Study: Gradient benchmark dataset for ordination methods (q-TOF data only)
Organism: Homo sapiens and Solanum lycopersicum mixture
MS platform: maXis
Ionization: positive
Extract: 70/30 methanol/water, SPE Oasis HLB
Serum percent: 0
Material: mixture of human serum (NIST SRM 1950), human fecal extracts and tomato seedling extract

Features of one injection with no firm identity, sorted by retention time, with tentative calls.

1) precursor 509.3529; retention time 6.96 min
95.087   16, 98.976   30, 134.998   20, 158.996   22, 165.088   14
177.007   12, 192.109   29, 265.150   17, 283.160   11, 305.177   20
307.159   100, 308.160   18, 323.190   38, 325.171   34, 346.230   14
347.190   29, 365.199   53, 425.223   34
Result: Formula: undetermined. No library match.

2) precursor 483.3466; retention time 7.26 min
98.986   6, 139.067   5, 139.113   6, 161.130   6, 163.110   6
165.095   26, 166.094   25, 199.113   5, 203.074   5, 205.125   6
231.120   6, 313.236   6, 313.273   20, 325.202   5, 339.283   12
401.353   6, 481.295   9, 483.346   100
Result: Low-mass fragments fit 139.113 C9H15O+. Formula: undetermined. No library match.

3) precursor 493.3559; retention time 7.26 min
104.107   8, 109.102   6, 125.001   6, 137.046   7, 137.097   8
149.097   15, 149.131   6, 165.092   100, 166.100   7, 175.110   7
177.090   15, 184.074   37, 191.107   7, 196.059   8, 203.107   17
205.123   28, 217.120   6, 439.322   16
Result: Mass differences fit 3 H2O to 439.322. Low-mass fragments fit 165.092 C10H13O2+, 109.102 C8H13+, 104.107 C5H14NO+. Formula: undetermined. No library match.

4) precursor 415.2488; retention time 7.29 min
93.071   8 C7H9+, 95.086   12 C7H11+, 97.066   7 C6H9O+, 107.084   9, 161.133   10 C12H17+
163.119   7, 173.132   13, 177.127   8 C12H17O+, 185.129   9, 187.147   10 C14H19+
201.165   8 C15H21+, 203.177   7, 313.216   59 C21H29O2+, 314.216   11, 337.211   8
355.224   10 C21H32NaO3+ (loss of C2H4O2), 397.310   8, 415.247   100 C23H36NaO5+ precursor
Result: Ion formula probably C23H36NaO5+. A better scan would help confirm this.

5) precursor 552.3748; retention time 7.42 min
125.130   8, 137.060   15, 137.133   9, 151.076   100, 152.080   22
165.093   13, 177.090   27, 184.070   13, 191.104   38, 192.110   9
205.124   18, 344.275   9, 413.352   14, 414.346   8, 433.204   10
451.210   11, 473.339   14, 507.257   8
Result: Low-mass fragments fit 137.133 C10H17+. Formula: undetermined. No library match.

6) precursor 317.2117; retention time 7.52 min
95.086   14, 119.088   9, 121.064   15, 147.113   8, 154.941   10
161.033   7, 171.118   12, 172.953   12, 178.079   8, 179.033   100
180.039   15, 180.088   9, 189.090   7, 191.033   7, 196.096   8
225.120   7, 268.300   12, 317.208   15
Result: Low-mass fragments fit 171.118 C13H15+, 95.086 C7H11+. Formula: undetermined. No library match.

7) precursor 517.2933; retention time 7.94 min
115.037   9 C3H8NaO3+, 131.053   8, 135.114   9, 144.079   16, 161.133   10 C12H17+
176.993   100 C3H7NaO5P+, 177.999   9, 191.103   10, 195.002   69 C3H9NaO6P+, 251.029   88 C6H13NaO7P+
252.032   8, 363.282   7, 425.228   13, 444.259   8, 486.402   27
515.337   9, 515.374   8, 517.291   78 C24H47NaO8P+ precursor
Result: Ion formula probably C24H47NaO8P+.

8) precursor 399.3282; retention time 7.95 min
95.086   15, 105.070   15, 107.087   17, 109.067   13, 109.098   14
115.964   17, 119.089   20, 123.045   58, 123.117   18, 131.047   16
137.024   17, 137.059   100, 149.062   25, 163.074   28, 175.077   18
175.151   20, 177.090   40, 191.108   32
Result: Ion formula C27H43O2+; adduct and structure open.

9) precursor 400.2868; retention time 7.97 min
107.050   17 C7H7O+, 115.965   13, 117.070   12 C9H9+, 117.959   12, 123.045   100 C7H7O2+
131.052   35, 137.023   13 C7H5O3+, 137.061   25 C8H9O2+, 145.063   15, 147.119   15
149.062   41, 151.075   33 C9H11O2+, 163.073   22, 175.076   17 C11H11O2+, 177.093   25
187.112   11 C13H15O+, 191.105   21, 400.281   15 C25H38NO3+ precursor
Result: Ion formula probably C25H38NO3+.

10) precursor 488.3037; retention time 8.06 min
147.117   19 C11H15+, 148.007   16, 148.043   15, 153.041   42 C7H7NO3+•, 154.045   14
164.036   14, 166.050   81 C8H8NO3+, 192.063   18, 218.087   16, 265.094   14 C13H15NO5+•
352.230   100, 353.235   27, 370.237   88 C23H32NO3+, 371.238   37, 388.250   97 C23H34NO4+
389.251   34, 485.362   14, 486.355   14
Result: Ion C28H42NO6+, likely [M+H]+ of C28H41NO6; structure open.

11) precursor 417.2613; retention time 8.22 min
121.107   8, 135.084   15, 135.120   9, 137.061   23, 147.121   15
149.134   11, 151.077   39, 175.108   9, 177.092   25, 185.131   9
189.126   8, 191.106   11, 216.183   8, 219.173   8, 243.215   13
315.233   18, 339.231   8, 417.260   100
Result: Ion formula probably C23H38NaO5+. A better scan would help confirm this.

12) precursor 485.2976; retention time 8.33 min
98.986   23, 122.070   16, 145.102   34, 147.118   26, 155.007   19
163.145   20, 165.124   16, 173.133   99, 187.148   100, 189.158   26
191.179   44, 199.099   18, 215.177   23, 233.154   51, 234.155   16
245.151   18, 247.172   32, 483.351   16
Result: Low-mass fragments fit 173.133 C13H17+, 165.124 C6H17N2O3+, 145.102 C11H13+. Formula: undetermined. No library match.

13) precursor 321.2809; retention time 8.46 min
91.055   39 C7H7+, 93.071   68, 95.086   65 C7H11+, 105.070   68 C8H9+, 107.087   36
119.085   45 C9H11+, 121.102   80 C9H13+, 131.085   53 C10H11+, 133.100   75 C10H13+, 135.117   98 C10H15+
145.102   100 C11H13+, 147.118   44 C11H15+, 149.134   34, 159.117   40 C12H15+, 161.134   36
173.133   57 C13H17+, 245.227   33 C18H29+ (loss of C3H8O2), 285.257   53 C21H33+ (loss of 2 H2O)
Result: Ion C21H37O2+, likely [M+H]+ of C21H36O2; structure open.
Candidates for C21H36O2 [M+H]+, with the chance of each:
- pregnanediol, CC(O)C1CCC2C3CCC4CC(O)CCC4(C)C3CCC12C, p=28%
- bolasterone m, CC1CC2CC(O)CCC2(C)C2CCC3(C)C(CCC3(C)O)C12, p=5%
- none of these, p=67%

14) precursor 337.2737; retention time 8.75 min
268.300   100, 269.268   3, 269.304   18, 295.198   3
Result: Ion formula C19H38NaO3+; adduct and structure open. Another ion of the same compound would help confirm this. Some main peaks are unassigned, so the spectrum may be mixed.

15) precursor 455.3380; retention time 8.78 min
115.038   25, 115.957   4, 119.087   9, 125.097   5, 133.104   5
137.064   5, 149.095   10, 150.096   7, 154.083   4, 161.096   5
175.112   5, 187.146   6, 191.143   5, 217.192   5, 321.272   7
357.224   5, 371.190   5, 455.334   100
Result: Low-mass fragments fit 115.038 C5H7O3+. Formula: undetermined. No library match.

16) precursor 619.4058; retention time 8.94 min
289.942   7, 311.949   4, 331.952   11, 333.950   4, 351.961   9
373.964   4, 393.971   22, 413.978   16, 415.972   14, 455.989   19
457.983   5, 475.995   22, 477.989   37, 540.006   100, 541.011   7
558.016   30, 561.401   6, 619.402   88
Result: Ion formula probably C30H60NaO11+. Some main peaks are unassigned, so the spectrum may be mixed.

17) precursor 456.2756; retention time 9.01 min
119.084   5, 144.078   5 C8H11NNa+, 149.104   6, 149.132   6 C11H17+, 157.099   5
161.137   6, 165.095   17, 169.987   5, 189.131   6, 203.178   6
205.153   6, 217.195   6 C16H25+, 355.222   5, 373.232   6, 438.261   73 C25H37NNaO4+ (loss of H2O)
439.265   19, 440.266   7, 456.274   100 C25H39NNaO5+ precursor
Result: Ion formula probably C25H39NNaO5+.

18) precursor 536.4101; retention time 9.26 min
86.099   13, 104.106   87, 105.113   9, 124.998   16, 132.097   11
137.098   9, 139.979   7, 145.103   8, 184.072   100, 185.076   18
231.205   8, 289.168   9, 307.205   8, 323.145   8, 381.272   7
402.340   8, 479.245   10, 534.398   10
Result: Ion formula probably C28H59NO6P+.

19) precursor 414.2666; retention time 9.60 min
95.086   20 C7H11+, 105.072   12, 107.083   12, 109.102   13 C8H13+, 136.040   36 C7H6NO2+
137.100   12, 149.096   12 C10H13O+, 151.076   15 C9H11O2+, 152.031   15, 154.052   20
165.090   100 C10H13O2+, 177.091   14 C11H13O2+, 191.106   16, 195.136   13, 203.104   26
232.096   17 C13H14NO3+, 264.125   15, 394.277   13
Result: Ion formula probably C25H36NO4+.

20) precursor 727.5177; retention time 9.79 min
375.250   100 C21H36NaO4+, 376.253   20, 377.266   10 C21H38NaO4+
Result: Ion formula probably C42H72NaO8+.

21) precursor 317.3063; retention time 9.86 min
79.055   6, 81.071   17 C6H9+, 82.076   3, 91.053   5, 93.068   11
95.085   100 C7H11+, 96.085   5, 109.101   48 C8H13+, 111.118   5, 123.117   11 C9H15+
137.132   6 C10H17+
Result: Ion formula probably C19H41O3+. Another ion of the same compound would help confirm this.

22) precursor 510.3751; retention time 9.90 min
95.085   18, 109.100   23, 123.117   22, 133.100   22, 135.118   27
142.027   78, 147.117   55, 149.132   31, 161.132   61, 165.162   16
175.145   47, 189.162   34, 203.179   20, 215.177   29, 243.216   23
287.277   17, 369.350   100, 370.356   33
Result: Ion C29H53NO4P+, likely [M+H]+ of C29H52NO4P; structure open.

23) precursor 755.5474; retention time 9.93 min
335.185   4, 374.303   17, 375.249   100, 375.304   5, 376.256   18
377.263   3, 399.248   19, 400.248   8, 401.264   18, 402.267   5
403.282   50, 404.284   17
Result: Tentative formulas, best first: C41H75N2O10+, score 0.16. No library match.

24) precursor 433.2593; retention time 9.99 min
95.088   18, 98.976   8, 107.087   12, 123.077   8, 135.081   7 C9H11O+
137.062   8, 150.968   8, 151.075   100 C9H11O2+, 152.078   12, 165.092   7 C10H13O2+
176.085   8, 191.107   12 C12H15O2+, 205.123   7 C13H17O2+, 217.125   11, 249.217   7
373.238   41 C23H33O4+ (loss of H5NaO2), 374.243   14, 433.259   70 C23H38NaO6+ precursor
Result: Ion formula probably C23H38NaO6+. A better scan would help confirm this.

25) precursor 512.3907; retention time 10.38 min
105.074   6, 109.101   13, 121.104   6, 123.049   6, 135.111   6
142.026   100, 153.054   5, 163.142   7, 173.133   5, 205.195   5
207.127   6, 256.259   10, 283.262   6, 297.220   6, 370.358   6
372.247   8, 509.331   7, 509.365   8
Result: Low-mass fragments fit 173.133 C13H17+, 109.101 C8H13+. Formula: undetermined. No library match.
